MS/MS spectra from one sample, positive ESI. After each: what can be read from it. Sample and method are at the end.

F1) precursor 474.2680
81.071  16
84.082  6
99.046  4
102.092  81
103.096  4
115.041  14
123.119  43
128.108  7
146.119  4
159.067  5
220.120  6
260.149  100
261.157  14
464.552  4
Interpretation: C23H40NO9+; most likely C23H39NO9 as [M+H]+. No structure assigned. A better scan would help confirm this. (p = 0.82). Retention time: 2.9 min.
Structure candidates for C23H39NO9 [M+H]+, most likely first: COC(=O)CCC(=O)OCCOCCN1C(C)(C)CC(OC(=O)CCC(=O)OC)CC1(C)C (in silico) 18% | something else 82%

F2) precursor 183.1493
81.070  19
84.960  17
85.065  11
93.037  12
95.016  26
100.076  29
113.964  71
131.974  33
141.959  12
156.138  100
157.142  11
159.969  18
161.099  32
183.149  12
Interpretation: Losses from the precursor: HCN to 156.138. Tentative composition C10H19N2O+. A better scan would help confirm this. Some main peaks are unassigned, so the spectrum may be mixed. Retention time: 3.0 min.

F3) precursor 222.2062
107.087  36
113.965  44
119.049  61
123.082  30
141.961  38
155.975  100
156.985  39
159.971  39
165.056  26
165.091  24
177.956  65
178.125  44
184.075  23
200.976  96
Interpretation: No confident match or formula. Retention time: 2.9 min.

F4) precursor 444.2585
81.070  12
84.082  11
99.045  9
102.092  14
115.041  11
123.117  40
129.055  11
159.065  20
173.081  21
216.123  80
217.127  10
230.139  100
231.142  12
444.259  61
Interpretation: Peaks explained: 230.139 C11H20NO4+, 216.123 C10H18NO4+. Tentative composition C22H38NO8+. (p = 0.69). Retention time: 3.0 min.
Structure candidates for C22H37NO8 [M+H]+, most likely first: CCOC(=O)CCC(=O)OCCN1C(C)(C)CC(OC(=O)CCC(=O)OC)CC1(C)C (in silico) 12% | something else 88%

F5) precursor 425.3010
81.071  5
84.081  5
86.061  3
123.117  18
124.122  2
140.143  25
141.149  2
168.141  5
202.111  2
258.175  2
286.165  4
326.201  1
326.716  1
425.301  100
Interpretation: Tentative composition C23H41N2O5+. (p = 0.58). Retention time: 3.0 min.
Structure candidates for C23H40N2O5 [M+H]+, most likely first: CC1(C)CC(OC(=O)C(CC=O)C(=O)OC2CC(C)(C)NC(C)(C)C2)CC(C)(C)N1 14% | CC(=O)C(C(=O)OC1CC(C)(C)NC(C)(C)C1)C(=O)OC1CC(C)(C)NC(C)(C)C1 14% | something else 72%

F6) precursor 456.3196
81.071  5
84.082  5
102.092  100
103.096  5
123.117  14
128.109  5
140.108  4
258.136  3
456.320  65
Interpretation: By mass alone: 102.092 C5H12NO+. Retention time: 3.0 min.

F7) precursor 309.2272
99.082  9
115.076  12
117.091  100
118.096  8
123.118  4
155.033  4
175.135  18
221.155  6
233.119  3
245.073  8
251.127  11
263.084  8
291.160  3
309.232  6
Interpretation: C15H33O6+; most likely C15H32O6 as [M+H]+. No structure assigned. A better scan would help confirm this. (p = 0.92). Retention time: 2.9 min.
Structure candidates for C15H32O6 [M+H]+, most likely first: OCCCOCCCOCCCOCCCOCCCO 9% | PPG (5), CC(O)COC(C)COC(C)COC(C)COC(C)CO 4% | something else 87%

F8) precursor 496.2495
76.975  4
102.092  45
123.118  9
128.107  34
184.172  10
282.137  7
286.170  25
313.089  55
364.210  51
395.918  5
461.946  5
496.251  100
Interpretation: Losses from the precursor: C5H8O4 to 364.210. By mass alone: 128.107 C7H14NO+, 102.092 C5H12NO+. Retention time: 2.9 min.

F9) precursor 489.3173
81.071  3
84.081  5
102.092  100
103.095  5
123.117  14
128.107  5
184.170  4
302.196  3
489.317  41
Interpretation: By mass alone: 102.092 C5H12NO+. Tentative formulas, best first: C24H45N2O8+ 0.42. Retention time: 3.0 min.

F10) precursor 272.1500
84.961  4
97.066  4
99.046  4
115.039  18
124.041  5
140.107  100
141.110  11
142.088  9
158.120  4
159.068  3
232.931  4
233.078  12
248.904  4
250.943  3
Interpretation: Losses from the precursor: C5H8O4 to 140.107. Main product ions: 140.107 C8H14NO+, 115.039 C5H7O3+. Tentative composition C13H22NO5+. (p = 0.65). Retention time: 3.0 min.

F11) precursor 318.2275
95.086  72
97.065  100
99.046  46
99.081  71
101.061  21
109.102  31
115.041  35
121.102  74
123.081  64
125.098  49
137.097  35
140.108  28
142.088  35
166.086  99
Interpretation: C16H32NO5+; most likely C16H31NO5 as [M+H]+. No structure assigned. Class: Carboxylic acids and derivatives. A better scan would help confirm this. (p = 0.91). Retention time: 3.0 min.

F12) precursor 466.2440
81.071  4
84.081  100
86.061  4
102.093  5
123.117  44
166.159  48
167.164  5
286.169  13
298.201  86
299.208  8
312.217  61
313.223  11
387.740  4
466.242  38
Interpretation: By mass alone: 166.159 C11H20N+, 84.081 C5H10N+. Often a marker: 84.081 (lysine or pipecolate immonium); isomers are possible. Retention time: 3.0 min.

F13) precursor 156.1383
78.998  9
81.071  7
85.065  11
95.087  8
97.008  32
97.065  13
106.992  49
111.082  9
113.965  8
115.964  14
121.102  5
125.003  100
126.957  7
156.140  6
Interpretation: Losses from the precursor: C3H9N to 97.065. Tentative composition C9H18NO+. May be an in-source fragment. Some main peaks are unassigned, so the spectrum may be mixed. Retention time: 3.0 min.

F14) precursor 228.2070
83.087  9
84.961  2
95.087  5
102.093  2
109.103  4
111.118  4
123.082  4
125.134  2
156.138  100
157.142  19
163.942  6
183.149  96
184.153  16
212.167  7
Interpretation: Losses from the precursor: C2H7N to 183.149. Tentative composition C12H26N3O+. A better scan would help confirm this. (p = 0.84). Retention time: 2.9 min.

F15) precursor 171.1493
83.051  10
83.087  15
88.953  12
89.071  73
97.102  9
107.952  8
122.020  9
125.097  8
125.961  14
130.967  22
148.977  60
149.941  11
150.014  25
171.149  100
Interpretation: Fragments: 125.097 C8H13O+, 97.102 C7H13+, 89.071 C3H9N2O+. Tentative composition C9H19N2O+. Retention time: 3.0 min.

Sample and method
Listed for the study as a whole: Homo sapiens, environmental samples
Mass spectrometer: Orbitrap (Q-Exactive)
Preparation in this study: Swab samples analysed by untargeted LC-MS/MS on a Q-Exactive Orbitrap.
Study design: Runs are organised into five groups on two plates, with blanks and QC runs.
Material: swab
